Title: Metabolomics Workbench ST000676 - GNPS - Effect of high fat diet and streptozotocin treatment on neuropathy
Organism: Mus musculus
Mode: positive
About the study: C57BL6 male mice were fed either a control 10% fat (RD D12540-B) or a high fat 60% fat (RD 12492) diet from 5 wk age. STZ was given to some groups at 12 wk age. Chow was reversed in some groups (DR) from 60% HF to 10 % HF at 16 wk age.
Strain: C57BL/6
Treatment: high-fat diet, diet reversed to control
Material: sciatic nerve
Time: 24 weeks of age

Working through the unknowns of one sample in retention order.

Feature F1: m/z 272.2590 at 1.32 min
above 50% of base peak:
272.259 [C16H34NO2+ precursor]
15-50%:
212.236 [C14H30N+ (C2H4O2 lost)], 255.231 [C16H31O2+ (NH3 lost)]
4-15%:
87.044 [C4H7O2+], 219.215, 230.242, 254.249 [C16H32NO+ (H2O lost)], 255.133
below 4%:
237.218, 254.299, 191.144, 254.222, 81.069, 212.133, 212.057, 57.071, 163.146, 157.097
Annotation?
Best ion formula, uncertain: C16H34NO2+. This scan alone may not settle the call.

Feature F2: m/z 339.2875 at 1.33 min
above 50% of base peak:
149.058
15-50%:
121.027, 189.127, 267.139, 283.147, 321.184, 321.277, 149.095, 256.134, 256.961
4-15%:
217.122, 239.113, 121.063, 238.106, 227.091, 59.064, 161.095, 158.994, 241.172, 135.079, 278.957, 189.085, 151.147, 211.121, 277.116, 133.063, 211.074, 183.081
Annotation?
Losses from the precursor: H2O to 321.277. Fragments with one fitting formula: 151.147 C11H19+.

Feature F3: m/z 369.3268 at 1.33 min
above 50% of base peak:
369.326 [C25H41N2+ precursor]
15-50%:
284.235, 312.270 [C22H34N+ (C3H7N lost)]
4-15%:
171.116 [C13H15+], 255.210 [C19H27+]
below 4%:
183.116 [C14H15+], 239.180 [C18H23+], 247.127, 149.057, 327.077
Best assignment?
Likely formula C25H40N2 ([M+H]+, ion C25H41N2+).
